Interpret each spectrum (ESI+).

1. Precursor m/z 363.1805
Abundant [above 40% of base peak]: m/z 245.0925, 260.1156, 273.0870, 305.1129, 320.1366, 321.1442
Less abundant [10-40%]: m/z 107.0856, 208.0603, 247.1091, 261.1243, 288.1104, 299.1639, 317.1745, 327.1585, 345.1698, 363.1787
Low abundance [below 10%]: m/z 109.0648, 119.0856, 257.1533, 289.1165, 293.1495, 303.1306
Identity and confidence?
Ion C20H27O6+, likely [M+H]+ of C20H26O6; structure open. Much of the strong signal is not assigned to this ion. It comes off at 6.7 min.

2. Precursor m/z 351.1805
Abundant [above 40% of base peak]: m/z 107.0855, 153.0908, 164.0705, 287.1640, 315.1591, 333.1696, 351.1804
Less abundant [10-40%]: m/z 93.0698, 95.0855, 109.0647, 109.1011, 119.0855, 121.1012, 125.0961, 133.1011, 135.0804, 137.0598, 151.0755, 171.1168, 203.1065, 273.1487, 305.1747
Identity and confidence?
Ion C19H27O6+, likely [M+H]+ of C19H26O6; structure open. It comes off at 6.7 min.
Annotated peaks: 93.0698 C7H9+ | 95.0855 C7H11+ | 107.0855 C8H11+ | 109.0647 C7H9O+ | 109.1011 C8H13+ | 119.0855 C9H11+ | 121.1012 C9H13+ | 125.0961 C8H13O+ | 133.1011 C10H13+ | 135.0804 C9H11O+ | 137.0598 C8H9O2+ | 151.0755 C9H11O2+ | 153.0908 C9H13O2+ | 171.1168 C13H15+ | 203.1065 C13H15O2+ | 273.1487 C17H21O3+ loss of C2H6O3 | 287.1640 C18H23O3+ loss of CH2O2 + H2O | 305.1747 C18H25O4+ loss of CH2O2 | 315.1591 C19H23O4+ loss of 2 H2O | 333.1696 C19H25O5+ loss of H2O | 351.1804 C19H27O6+ precursor

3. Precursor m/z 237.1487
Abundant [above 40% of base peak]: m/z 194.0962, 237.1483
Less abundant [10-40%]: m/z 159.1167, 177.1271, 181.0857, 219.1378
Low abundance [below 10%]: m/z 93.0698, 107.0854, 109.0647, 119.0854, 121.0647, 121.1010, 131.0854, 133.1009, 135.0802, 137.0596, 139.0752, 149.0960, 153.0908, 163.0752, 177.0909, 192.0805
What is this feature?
Composition C14H21O3+; not identified further. It comes off at 7.0 min.
Candidates for C14H20O3 [M+H]+, with the chance of each: CC(=O)C=C(C)C12OOC(C=C1C)CC2(C)C: 0.07 | CC(=O)C=C(C)C12OC1(C)C1OC1CC2(C)C: 0.04 | not listed: 0.89
Annotated peaks: 93.0698 C7H9+ | 107.0854 C8H11+ | 109.0647 C7H9O+ | 119.0854 C9H11+ | 121.0647 C8H9O+ | 121.1010 C9H13+ | 131.0854 C10H11+ | 133.1009 C10H13+ | 135.0802 C9H11O+ | 137.0596 C8H9O2+ | 139.0752 C8H11O2+ loss of C6H10O | 149.0960 C10H13O+ loss of C4H8O2 | 153.0908 C9H13O2+ loss of C5H8O | 159.1167 C12H15+ loss of C2H6O3 | 163.0752 C10H11O2+ loss of C4H10O | 177.0909 C11H13O2+ loss of C3H8O | 177.1271 C12H17O+ loss of C2H4O2 | 181.0857 C10H13O3+ loss of C4H8 | 219.1378 C14H19O2+ loss of H2O | 237.1483 C14H21O3+ precursor

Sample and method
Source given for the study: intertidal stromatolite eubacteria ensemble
MS platform: Q Exactive
Study design: Dissolved organic matter in water from an intertidal stromatolite barrage pool was profiled at ten flagged sites over two days. The data pair with extracts of stromatolite substrate cores from the same site. Site S9 is marine water.
Site: S9
Extract: methanol (100%)
Method: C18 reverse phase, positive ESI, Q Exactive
Setting: marine water
Material: pool water (dissolved organic matter)
Project: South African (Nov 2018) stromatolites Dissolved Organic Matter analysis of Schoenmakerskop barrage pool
